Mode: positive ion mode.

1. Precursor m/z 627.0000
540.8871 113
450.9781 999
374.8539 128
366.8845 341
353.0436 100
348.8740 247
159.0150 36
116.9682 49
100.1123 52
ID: Likely inorganic or metal-containing ion. Confidence 0.80. Observed at 86.8 min.

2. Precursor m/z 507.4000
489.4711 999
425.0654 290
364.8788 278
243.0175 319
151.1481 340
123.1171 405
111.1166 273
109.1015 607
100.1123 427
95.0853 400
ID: Fragments with one fitting formula: 151.1481 C11H19+, 123.1171 C9H15+, 111.1166 C8H15+, 109.1015 C8H13+, 100.1123 C6H14N+, 95.0853 C7H11+. Observed at 86.8 min.

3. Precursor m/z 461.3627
461.3560 178
387.1719 80
329.1586 45
269.1372 65
255.1203 136
197.0775 48
195.0993 51
181.0828 45
149.0234 999 <C8H5O3+>
100.1123 64
ID: Ion C29H49O4+, likely [M+H]+ of C29H48O4; structure open. This scan alone may not settle the call. Confidence 0.86. Observed at 86.8 min.
Ranked candidates for C29H48O4 [M+H]+: 1-O-decyl 2-O-undecyl benzene-1,2-dicarboxylate, CCCCCCCCCCCOC(=O)c1ccccc1C(=O)OCCCCCCCCCC: 0.13; 2-henicosoxycarbonylbenzoic acid, CCCCCCCCCCCCCCCCCCCCCOC(=O)c1ccccc1C(=O)O: 0.08; something else: 0.79

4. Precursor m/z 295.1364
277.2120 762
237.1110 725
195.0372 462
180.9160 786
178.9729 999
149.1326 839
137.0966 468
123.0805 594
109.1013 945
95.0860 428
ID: Likely siloxane background ion. This scan alone may not settle the call. Confidence 0.93. Observed at 86.9 min.

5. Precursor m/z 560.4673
551.5301 66
546.8453 56
495.2601 66
419.1453 62
301.8156 57
256.7974 53
214.1174 50
210.9405 51
123.0415 88
100.1122 999 <C6H14N+>
ID: Tentative composition C35H62NO4+. Confidence 0.65. Observed at 87.0 min.

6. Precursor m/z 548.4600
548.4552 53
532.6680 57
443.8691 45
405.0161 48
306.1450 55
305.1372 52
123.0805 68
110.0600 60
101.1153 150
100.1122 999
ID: Fragments with one fitting formula: 123.0805 C8H11O+, 100.1122 C6H14N+. Observed at 87.0 min.

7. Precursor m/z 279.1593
261.2198 313
221.1154 220
149.0233 999 <C8H5O3+>
137.0962 275 <C9H13O+>
123.1164 196 <C9H15+>
123.0806 197 <C8H11O+>
121.1008 225 <C9H13+>
116.9679 184
109.1014 285 <C8H13+>
95.0859 199 <C7H11+>
ID: Ion C16H23O4+, likely [M+H]+ of C16H22O4; structure open. Confidence 0.84. Observed at 87.0 min.
Ranked candidates for C16H22O4 [M+H]+: Dibutyl phthalate, CCCCOC(=O)c1ccccc1C(=O)OCCCC: 0.20; Diisobutyl phthalate, CC(C)COC(=O)c1ccccc1C(=O)OCC(C)C: 0.09; MEHP, CCCCC(CC)COC(=O)c1ccccc1C(=O)O: 0.05; Octyl hydrogen phthalate, CCCCCCCCOC(=O)c1ccccc1C(=O)O: 0.05; something else: 0.61

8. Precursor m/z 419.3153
401.3037 90 <C26H41O3+ (H2O lost)>
361.0159 145
360.8406 83
304.9254 73
211.0932 69
197.0782 117
149.0232 999 <C8H5O3+>
123.0418 120
109.1010 67 <C8H13+>
100.1119 106
ID: Tentative composition C26H43O4+. This scan alone may not settle the call. Confidence 0.89. Observed at 87.6 min.

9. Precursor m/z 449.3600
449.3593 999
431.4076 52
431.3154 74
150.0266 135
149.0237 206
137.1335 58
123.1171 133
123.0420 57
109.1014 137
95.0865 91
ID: Fragments with one fitting formula: 123.1171 C9H15+, 109.1014 C8H13+. Observed at 87.6 min.

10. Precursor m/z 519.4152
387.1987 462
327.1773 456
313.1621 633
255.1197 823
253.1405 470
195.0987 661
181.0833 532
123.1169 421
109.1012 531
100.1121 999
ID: Fragments with one fitting formula: 123.1169 C9H15+, 109.1012 C8H13+, 100.1121 C6H14N+. Observed at 87.7 min.

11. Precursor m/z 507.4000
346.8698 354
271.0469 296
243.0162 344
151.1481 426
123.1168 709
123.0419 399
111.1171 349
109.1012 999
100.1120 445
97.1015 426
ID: Fragments with one fitting formula: 151.1481 C11H19+, 123.1168 C9H15+, 111.1171 C8H15+, 109.1012 C8H13+, 100.1120 C6H14N+, 97.1015 C7H13+. Observed at 87.8 min.

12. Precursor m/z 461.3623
461.3560 149
387.1723 63
269.1358 62
255.1199 110
197.0774 41
181.0836 45
167.0340 40 <C8H7O4+>
149.0233 999 <C8H5O3+>
123.0416 48
100.1121 78
ID: Ion C29H49O4+, likely [M+H]+ of C29H48O4; structure open. This scan alone may not settle the call. Confidence 0.75. Observed at 87.9 min.
Ranked candidates for C29H48O4 [M+H]+: 1-O-decyl 2-O-undecyl benzene-1,2-dicarboxylate, CCCCCCCCCCCOC(=O)c1ccccc1C(=O)OCCCCCCCCCC: 0.15; 2-henicosoxycarbonylbenzoic acid, CCCCCCCCCCCCCCCCCCCCCOC(=O)c1ccccc1C(=O)O: 0.05; something else: 0.80

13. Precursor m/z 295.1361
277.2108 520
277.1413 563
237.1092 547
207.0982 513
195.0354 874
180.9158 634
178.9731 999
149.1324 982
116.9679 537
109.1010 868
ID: Fragments with one fitting formula: 149.1324 C11H17+, 109.1010 C8H13+. Observed at 87.9 min.

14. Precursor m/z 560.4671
507.7304 57
285.8126 59
239.1241 62
195.1003 99
195.0302 67
178.1725 55
158.1036 57
137.0571 76
107.8727 63
100.1122 999 <C6H14N+>
ID: Tentative composition C35H62NO4+. Confidence 0.72. Observed at 88.0 min.

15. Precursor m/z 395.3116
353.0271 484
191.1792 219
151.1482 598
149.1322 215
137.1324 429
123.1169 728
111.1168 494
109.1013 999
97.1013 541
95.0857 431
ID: Fragments with one fitting formula: 151.1482 C11H19+, 149.1322 C11H17+, 137.1324 C10H17+, 123.1169 C9H15+, 111.1168 C8H15+, 109.1013 C8H13+, 97.1013 C7H13+, 95.0857 C7H11+. Observed at 88.0 min.

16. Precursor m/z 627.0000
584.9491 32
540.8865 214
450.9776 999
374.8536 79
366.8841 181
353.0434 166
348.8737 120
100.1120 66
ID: Likely inorganic or metal-containing ion. Confidence 0.80. Observed at 88.6 min.

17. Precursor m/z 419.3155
401.3039 138 <C26H41O3+ (H2O lost)>
361.0157 246
360.8354 82
331.2971 120
197.0784 128
149.0232 999 <C8H5O3+>
137.0575 87
123.0418 127
101.1150 74
100.1121 128
ID: Tentative composition C26H43O4+. Likely class: Benzene and substituted derivatives. Confidence 0.76. Observed at 88.7 min.

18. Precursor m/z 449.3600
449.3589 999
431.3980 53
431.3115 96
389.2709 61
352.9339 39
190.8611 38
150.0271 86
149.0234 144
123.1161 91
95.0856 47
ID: Fragments with one fitting formula: 123.1161 C9H15+, 95.0856 C7H11+. Observed at 88.7 min.

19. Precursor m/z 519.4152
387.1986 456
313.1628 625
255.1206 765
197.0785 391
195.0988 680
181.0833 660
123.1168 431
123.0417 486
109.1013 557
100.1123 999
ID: Fragments with one fitting formula: 123.1168 C9H15+, 109.1013 C8H13+, 100.1123 C6H14N+. Observed at 88.8 min.

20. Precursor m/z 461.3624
461.3593 208 <precursor>
387.1703 89
329.1568 72
269.1379 92
255.1199 163
195.0977 50
181.0830 51
149.0233 999 <C8H5O3+>
123.0415 48
100.1122 67
ID: Ion C29H49O4+, likely [M+H]+ of C29H48O4; structure open. This scan alone may not settle the call. Confidence 0.86. Observed at 88.9 min.
Ranked candidates for C29H48O4 [M+H]+: 1-O-decyl 2-O-undecyl benzene-1,2-dicarboxylate, CCCCCCCCCCCOC(=O)c1ccccc1C(=O)OCCCCCCCCCC: 0.13; 2-henicosoxycarbonylbenzoic acid, CCCCCCCCCCCCCCCCCCCCCOC(=O)c1ccccc1C(=O)O: 0.08; something else: 0.79

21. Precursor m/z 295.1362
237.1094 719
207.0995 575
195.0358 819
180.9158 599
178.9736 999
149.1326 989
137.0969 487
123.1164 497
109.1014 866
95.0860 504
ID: Fragments with one fitting formula: 149.1326 C11H17+, 137.0969 C9H13O+, 123.1164 C9H15+, 109.1014 C8H13+, 95.0860 C7H11+. Observed at 88.9 min.

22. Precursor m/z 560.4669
451.8713 69
371.6665 67
320.0355 59
160.8474 52
131.9201 80
123.0811 79 <C8H11O+>
123.0415 78
100.1122 999 <C6H14N+>
ID: Tentative composition C35H62NO4+. This scan alone may not settle the call. Confidence 0.80. Observed at 89.0 min.

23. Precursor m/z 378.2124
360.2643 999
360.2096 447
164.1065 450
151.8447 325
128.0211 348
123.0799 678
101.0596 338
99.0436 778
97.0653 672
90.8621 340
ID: Tentative composition C17H32NO8+. This spectrum alone may not be enough to confirm it. Observed at 89.1 min.

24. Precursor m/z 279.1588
221.1151 252
219.0574 239
201.0464 394
149.0234 999 <C8H5O3+>
137.0961 443 <C9H13O+>
123.1168 282 <C9H15+>
123.0807 288 <C8H11O+>
121.1012 344 <C9H13+>
109.1011 357 <C8H13+>
95.0855 356 <C7H11+>
ID: Ion C16H23O4+, likely [M+H]+ of C16H22O4; structure open. Confidence 0.84. Observed at 89.1 min.
Ranked candidates for C16H22O4 [M+H]+: Dibutyl phthalate, CCCCOC(=O)c1ccccc1C(=O)OCCCC: 0.12; Diisobutyl phthalate, CC(C)COC(=O)c1ccccc1C(=O)OCC(C)C: 0.04; something else: 0.84

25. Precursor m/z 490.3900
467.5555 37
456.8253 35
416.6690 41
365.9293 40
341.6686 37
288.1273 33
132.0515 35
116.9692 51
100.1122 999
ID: Fragments with one fitting formula: 100.1122 C6H14N+. Tentative formulas, best first: C30H52NO4+, score 0.14. Observed at 89.3 min.

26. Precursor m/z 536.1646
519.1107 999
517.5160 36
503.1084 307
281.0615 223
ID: Likely siloxane background ion. This scan alone may not settle the call. Confidence 0.93. Observed at 89.4 min.

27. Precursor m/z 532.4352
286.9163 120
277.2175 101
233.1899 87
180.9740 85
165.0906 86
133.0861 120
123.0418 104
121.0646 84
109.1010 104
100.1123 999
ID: Tentative formulas, best first: C33H58NO4+, score 0.64. Under C33H58NO4+: fragments: 277.2175 C18H29O2+, 233.1899 C16H25O+, 165.0906 C10H13O2+, 121.0646 C8H9O+, 109.1010 C8H13+, 100.1123 C6H14N+. Observed at 89.6 min.

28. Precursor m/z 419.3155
401.3058 77 <C26H41O3+ (H2O lost)>
361.0172 199
360.8391 131
331.2973 74
197.0780 140
149.0234 999 <C8H5O3+>
137.0574 95
123.0803 74 <C8H11O+>
123.0419 110
100.1123 87
ID: Tentatively Diisononyl phthalate, CC(C)CCCCCCOC(=O)c1ccccc1C(=O)OCCCCCCC(C)C or a related isomer (C26H42O4, [M+H]+). Likely class: Benzene and substituted derivatives. Confidence 0.57. Observed at 89.7 min.
Ranked candidates for C26H42O4 [M+H]+: Diisononyl phthalate, CC(C)CCCCCCOC(=O)c1ccccc1C(=O)OCCCCCCC(C)C: 0.57; Octyl decyl phthalate, CCCCCCCCCCOC(=O)c1ccccc1C(=O)OCCCCCCCC: 0.03; Dinonyl phthalate, CCCCCCCCCOC(=O)c1ccccc1C(=O)OCCCCCCCCC: 0.03; something else: 0.37

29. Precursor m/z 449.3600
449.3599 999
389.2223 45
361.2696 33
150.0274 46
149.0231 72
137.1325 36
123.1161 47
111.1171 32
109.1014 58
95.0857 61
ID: Fragments with one fitting formula: 137.1325 C10H17+, 123.1161 C9H15+, 111.1171 C8H15+, 109.1014 C8H13+, 95.0857 C7H11+. Observed at 89.7 min.

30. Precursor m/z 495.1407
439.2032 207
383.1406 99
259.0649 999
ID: Tentative formulas, best first: C20H28N2NaO9S+, score 0.10. Observed at 89.9 min.

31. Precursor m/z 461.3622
387.1702 67
329.1585 58
269.1370 74
255.1202 142
195.0981 47
181.0840 48
149.0233 999 <C8H5O3+>
137.0565 45
123.0417 43
100.1120 88
ID: Ion C29H49O4+, likely [M+H]+ of C29H48O4; structure open. This scan alone may not settle the call. Confidence 0.86. Observed at 90.0 min.
Ranked candidates for C29H48O4 [M+H]+: 1-O-decyl 2-O-undecyl benzene-1,2-dicarboxylate, CCCCCCCCCCCOC(=O)c1ccccc1C(=O)OCCCCCCCCCC: 0.13; 2-henicosoxycarbonylbenzoic acid, CCCCCCCCCCCCCCCCCCCCCOC(=O)c1ccccc1C(=O)O: 0.08; something else: 0.79

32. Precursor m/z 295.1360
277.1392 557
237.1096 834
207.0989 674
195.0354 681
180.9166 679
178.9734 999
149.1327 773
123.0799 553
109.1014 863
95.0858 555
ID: Fragments with one fitting formula: 149.1327 C11H17+, 109.1014 C8H13+, 95.0858 C7H11+. Observed at 90.0 min.

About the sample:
Source: Mus musculus
Mass spectrometer: LTQ Orbitrap Velos
Study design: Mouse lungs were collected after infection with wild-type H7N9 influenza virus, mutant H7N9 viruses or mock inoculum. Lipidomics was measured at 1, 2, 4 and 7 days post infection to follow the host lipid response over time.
Material: lung
Method: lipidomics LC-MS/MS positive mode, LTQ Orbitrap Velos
Time: 7 days
Title: Mouse lung lipidome response to a wild type infectious clone of H7N9 Influenza virus and mutants
Keywords: omics, lipidomics, H7N9
